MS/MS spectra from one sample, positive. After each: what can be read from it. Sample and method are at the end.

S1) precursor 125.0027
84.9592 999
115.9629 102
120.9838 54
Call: Likely inorganic or metal-containing ion. This scan alone may not settle the call. (p = 0.65). Elutes at 0.6 min.

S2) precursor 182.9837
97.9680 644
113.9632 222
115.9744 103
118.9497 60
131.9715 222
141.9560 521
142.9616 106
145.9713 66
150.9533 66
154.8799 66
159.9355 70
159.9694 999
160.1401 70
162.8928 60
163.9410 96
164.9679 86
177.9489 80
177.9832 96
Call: Likely inorganic or metal-containing ion. (p = 0.80). Elutes at 0.9 min.

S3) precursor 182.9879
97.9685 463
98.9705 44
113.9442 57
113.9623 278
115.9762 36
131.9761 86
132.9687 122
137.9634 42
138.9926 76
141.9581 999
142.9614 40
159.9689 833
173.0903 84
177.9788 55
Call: Likely inorganic or metal-containing ion. (p = 0.80). Elutes at 1.0 min.

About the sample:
Mass spectrometer: maXis
Study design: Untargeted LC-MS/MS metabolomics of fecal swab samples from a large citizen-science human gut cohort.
Run type: blank
Project: AmericanGut3K dataset
Keywords: Fecal
